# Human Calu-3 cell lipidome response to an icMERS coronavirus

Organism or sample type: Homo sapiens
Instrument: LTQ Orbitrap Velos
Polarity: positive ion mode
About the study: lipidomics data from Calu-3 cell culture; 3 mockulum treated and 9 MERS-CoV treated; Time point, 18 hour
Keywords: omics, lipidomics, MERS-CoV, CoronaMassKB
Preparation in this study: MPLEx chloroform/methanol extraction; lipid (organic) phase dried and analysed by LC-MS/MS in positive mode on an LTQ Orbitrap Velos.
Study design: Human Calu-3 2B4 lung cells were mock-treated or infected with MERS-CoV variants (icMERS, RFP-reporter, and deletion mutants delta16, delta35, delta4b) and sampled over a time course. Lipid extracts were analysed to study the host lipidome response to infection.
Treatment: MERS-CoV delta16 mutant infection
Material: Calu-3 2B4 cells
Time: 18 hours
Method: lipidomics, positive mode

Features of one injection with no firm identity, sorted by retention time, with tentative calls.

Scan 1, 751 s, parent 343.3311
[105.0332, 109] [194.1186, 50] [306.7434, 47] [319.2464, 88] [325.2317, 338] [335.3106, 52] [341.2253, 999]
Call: Tentative composition C20H43N2O2+. This scan alone may not settle the call.

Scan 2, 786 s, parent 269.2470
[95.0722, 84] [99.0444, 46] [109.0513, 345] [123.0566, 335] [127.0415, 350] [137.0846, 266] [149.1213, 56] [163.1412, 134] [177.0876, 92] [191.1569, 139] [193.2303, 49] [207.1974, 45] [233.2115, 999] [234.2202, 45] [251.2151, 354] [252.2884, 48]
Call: Ion formula C17H33O2+; adduct and structure open. This scan alone may not settle the call. Some main peaks are unassigned, so the spectrum may be mixed.

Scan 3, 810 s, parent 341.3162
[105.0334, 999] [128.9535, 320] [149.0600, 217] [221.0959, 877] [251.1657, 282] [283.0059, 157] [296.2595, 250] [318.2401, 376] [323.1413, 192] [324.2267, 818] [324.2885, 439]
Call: Tentative composition C20H41N2O2+. This scan alone may not settle the call.

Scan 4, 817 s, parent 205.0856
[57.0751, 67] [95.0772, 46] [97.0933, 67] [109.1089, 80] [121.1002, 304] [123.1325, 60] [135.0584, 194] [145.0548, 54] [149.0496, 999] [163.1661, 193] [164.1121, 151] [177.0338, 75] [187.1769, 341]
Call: Ion formula C12H13O3+; adduct and structure open. This scan alone may not settle the call. Some main peaks are unassigned, so the spectrum may be mixed.

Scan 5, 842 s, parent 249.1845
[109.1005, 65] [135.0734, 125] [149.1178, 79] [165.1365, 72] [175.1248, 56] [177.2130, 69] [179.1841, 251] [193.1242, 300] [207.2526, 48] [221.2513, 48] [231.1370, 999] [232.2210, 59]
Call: Tentative composition C16H25O2+. Some main peaks are unassigned, so the spectrum may be mixed.

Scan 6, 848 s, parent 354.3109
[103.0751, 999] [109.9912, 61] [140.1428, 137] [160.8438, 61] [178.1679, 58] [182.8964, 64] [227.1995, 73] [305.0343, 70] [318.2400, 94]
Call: Reads as siloxane background ion. This scan alone may not settle the call. (p = 0.93)

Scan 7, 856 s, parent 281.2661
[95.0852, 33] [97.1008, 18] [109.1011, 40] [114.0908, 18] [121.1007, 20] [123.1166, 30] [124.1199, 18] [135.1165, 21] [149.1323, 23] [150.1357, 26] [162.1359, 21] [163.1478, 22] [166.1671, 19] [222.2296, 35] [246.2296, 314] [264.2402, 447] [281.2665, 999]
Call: Ion formula C18H34NO+; adduct and structure open. The selected precursor is its M+1 isotope peak.

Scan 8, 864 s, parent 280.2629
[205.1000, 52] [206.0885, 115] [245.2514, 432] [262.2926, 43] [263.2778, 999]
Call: Tentative composition C18H34NO+. Another ion of the same compound would help confirm this. Some main peaks are unassigned, so the spectrum may be mixed.

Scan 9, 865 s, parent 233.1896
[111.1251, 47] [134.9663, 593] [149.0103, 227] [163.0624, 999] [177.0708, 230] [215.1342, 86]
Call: Ion formula C16H25O+; adduct and structure open. This scan alone may not settle the call. Some main peaks are unassigned, so the spectrum may be mixed.

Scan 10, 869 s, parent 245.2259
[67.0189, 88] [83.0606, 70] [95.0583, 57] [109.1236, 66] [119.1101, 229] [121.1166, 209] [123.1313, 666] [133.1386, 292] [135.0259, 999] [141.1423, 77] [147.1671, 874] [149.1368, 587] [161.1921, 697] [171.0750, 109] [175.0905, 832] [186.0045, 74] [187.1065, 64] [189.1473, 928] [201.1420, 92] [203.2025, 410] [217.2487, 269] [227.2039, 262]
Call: Ion formula C18H29+; adduct and structure open. This scan alone may not settle the call. Some main peaks are unassigned, so the spectrum may be mixed.

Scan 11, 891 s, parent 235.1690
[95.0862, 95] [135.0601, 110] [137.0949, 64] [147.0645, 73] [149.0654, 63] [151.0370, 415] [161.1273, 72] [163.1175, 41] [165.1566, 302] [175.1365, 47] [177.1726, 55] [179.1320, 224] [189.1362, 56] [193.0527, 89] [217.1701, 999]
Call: Ion formula C15H23O2+; adduct and structure open. This scan alone may not settle the call. Some main peaks are unassigned, so the spectrum may be mixed.

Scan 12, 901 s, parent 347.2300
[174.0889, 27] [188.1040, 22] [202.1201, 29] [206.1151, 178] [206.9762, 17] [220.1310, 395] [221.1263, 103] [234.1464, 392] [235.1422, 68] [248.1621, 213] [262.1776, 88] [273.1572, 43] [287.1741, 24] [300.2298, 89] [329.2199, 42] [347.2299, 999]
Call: Tentative composition C18H32N2NaO3+. (p = 0.56).
Annotated peaks: 347.2299 = C18H32N2NaO3+ (precursor) | 329.2199 = C18H30N2NaO2+ loss of H2O | 273.1572 = C14H22N2NaO2+ loss of C4H10O | 262.1776 = C14H25NNaO2+ loss of C4H7NO | 248.1621 = C13H23NNaO2+ loss of C5H9NO | 235.1422 = C11H20N2NaO2+ | 234.1464 = C12H21NNaO2+ | 221.1263 = C10H18N2NaO2+ | 220.1310 = C11H19NNaO2+ | 206.1151 = C10H17NNaO2+ | 202.1201 = C11H17NNaO+ | 188.1040 = C10H15NNaO+ | 174.0889 = C9H13NNaO+

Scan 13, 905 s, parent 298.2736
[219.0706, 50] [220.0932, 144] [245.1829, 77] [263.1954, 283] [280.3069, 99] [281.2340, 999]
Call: Ion formula C18H36NO2+; adduct and structure open.

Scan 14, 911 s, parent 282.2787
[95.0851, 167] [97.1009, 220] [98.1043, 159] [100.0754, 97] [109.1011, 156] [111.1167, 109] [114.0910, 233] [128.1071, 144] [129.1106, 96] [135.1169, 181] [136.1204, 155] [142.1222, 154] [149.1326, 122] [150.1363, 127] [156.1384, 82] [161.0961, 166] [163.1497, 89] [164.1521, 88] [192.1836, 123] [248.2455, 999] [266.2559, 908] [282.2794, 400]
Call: Ion formula C18H36NO+; adduct and structure open. Some main peaks are unassigned, so the spectrum may be mixed.

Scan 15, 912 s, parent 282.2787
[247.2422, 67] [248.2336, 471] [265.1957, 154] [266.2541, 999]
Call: Tentative composition C18H36NO+. Some main peaks are unassigned, so the spectrum may be mixed.

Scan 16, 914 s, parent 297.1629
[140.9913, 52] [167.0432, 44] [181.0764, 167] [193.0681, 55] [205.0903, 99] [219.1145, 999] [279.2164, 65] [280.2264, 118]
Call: Ion formula C23H21+; adduct and structure open. This scan alone may not settle the call. Some main peaks are unassigned, so the spectrum may be mixed.

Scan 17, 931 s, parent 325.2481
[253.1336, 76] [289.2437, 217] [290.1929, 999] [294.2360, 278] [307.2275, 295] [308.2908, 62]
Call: Tentative composition C18H33N2O3+. This scan alone may not settle the call. Some main peaks are unassigned, so the spectrum may be mixed.

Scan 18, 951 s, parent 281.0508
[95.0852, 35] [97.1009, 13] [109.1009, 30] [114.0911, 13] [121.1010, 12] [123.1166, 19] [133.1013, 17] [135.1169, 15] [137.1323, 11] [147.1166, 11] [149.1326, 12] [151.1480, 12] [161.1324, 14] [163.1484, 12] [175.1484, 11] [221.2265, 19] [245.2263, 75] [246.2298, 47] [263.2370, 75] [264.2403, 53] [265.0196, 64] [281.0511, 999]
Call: Not annotated.

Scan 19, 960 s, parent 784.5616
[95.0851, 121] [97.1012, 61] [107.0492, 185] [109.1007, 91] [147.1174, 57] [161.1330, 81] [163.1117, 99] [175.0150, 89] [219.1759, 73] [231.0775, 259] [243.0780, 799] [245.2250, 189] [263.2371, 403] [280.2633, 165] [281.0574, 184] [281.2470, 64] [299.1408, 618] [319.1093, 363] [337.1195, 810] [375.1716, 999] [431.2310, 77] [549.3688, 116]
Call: By mass alone: 163.1117 C11H15O+, 161.1330 C12H17+, 147.1174 C11H15+, 109.1007 C8H13+, 107.0492 C7H7O+, 97.1012 C7H13+, 95.0851 C7H11+.

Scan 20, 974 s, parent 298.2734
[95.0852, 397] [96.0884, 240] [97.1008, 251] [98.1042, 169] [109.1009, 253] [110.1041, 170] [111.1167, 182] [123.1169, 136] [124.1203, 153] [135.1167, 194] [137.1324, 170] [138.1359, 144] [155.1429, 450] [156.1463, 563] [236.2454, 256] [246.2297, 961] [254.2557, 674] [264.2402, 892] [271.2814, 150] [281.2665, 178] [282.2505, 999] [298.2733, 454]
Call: Tentative composition C18H36NO2+. Some main peaks are unassigned, so the spectrum may be mixed.

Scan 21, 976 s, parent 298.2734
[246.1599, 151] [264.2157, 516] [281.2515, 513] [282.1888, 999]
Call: Tentative composition C18H36NO2+. Some main peaks are unassigned, so the spectrum may be mixed.

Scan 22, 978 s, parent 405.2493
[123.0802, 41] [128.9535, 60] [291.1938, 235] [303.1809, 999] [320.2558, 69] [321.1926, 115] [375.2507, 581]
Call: Formula candidates: C21H33N4O4+, score 0.16.
